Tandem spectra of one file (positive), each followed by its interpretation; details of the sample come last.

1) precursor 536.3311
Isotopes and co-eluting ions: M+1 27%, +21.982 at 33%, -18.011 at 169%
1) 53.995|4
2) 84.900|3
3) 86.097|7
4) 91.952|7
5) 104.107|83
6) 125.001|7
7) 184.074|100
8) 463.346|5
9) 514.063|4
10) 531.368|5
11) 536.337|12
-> A weak lead: LPC 18:2;O, C26H50NO8P, [M+H]+. Estimated probability 0.94. Eluted at 125 s. Collision energy 27.5.
Peak assignments: m/z 86.097 C5H12N+ | m/z 104.107 C5H14NO+ | m/z 125.001 C2H6O4P+ | m/z 184.074 C5H15NO4P+ | m/z 536.337 C26H51NO8P+ (precursor)

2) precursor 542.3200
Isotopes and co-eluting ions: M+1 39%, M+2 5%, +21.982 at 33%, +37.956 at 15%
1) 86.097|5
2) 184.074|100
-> Composition C28H49NO7P+; not identified further. Likely class: Glycerophospholipids. Estimated probability 1.00. Eluted at 123 s. Collision energy 27.5.
Peak assignments: m/z 86.097 C5H12N+ | m/z 184.074 C5H15NO4P+

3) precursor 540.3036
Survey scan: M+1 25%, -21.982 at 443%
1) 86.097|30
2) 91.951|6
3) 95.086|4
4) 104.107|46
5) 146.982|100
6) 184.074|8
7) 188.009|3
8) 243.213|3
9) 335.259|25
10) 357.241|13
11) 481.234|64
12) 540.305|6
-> A weak lead: LPC 18:3, C26H48NO7P, [M+Na]+. Estimated probability 0.63. Eluted at 130 s. Collision energy 27.5.
Peak assignments: m/z 86.097 C5H12N+ | m/z 95.086 C7H11+ | m/z 104.107 C5H14NO+ | m/z 146.982 C2H5NaO4P+ | m/z 481.234 C23H39NaO7P+ (loss of C3H9N) | m/z 540.305 C26H48NNaO7P+ (precursor)

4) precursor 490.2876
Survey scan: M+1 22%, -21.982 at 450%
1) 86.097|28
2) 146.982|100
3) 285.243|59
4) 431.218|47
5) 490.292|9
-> A weak lead: LPC 14:0, C22H46NO7P, [M+Na]+. Estimated probability 0.67. Eluted at 130 s. Collision energy 27.5.
Peak assignments: m/z 86.097 C5H12N+ | m/z 146.982 C2H5NaO4P+ | m/z 285.243 C17H33O3+ | m/z 431.218 C19H37NaO7P+ (loss of C3H9N) | m/z 490.292 C22H46NNaO7P+ (precursor)

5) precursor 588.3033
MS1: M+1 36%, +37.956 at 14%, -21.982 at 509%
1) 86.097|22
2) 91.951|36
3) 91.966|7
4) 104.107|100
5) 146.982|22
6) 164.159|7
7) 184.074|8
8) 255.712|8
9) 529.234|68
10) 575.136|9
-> A weak lead: LPC 22:7, C30H48NO7P, [M+Na]+. Estimated probability 0.57. Eluted at 130 s. Collision energy 27.5.
Peak assignments: m/z 86.097 C5H12N+ | m/z 104.107 C5H14NO+ | m/z 146.982 C2H5NaO4P+ | m/z 529.234 C27H39NaO7P+ (loss of C3H9N)

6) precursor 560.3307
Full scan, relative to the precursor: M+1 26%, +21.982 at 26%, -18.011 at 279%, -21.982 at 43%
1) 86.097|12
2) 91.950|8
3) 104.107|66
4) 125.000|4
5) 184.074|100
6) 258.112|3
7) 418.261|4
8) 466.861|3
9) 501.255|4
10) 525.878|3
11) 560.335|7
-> Small ions: 104.107 C5H14NO+, 86.097 C5H12N+. Commonly read as 104.107 (choline), though other structures fit. No confident formula. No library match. Eluted at 125 s. Collision energy 27.5.

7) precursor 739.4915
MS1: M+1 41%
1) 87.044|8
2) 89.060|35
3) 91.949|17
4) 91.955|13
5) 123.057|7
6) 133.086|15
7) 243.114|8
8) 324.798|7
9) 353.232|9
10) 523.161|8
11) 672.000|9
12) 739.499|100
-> Small ions: 89.060 C4H9O2+, 87.044 C4H7O2+. Commonly read as 89.060 (polyethylene glycol unit), though other structures fit. No confident formula. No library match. Eluted at 123 s. Collision energy 27.5.

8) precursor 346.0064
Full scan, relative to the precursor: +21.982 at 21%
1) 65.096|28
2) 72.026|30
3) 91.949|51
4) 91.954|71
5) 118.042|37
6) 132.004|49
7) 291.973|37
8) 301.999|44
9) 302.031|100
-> Reads as inorganic or metal-containing ion. A better scan would help confirm this. Estimated probability 0.78. Eluted at 125 s. Collision energy 27.5.

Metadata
Species: Mus musculus
Instrument: Thermo Q Exactive Orbitrap
Treatment: vehicle
Material: blood plasma
Medium: linoleic acid-enriched diet
This injection: sample source: Plasma; chromatography: Reversed phase; Thermo Acclaim C30 (150 x 2.1mm,3um); diet: LA
Study: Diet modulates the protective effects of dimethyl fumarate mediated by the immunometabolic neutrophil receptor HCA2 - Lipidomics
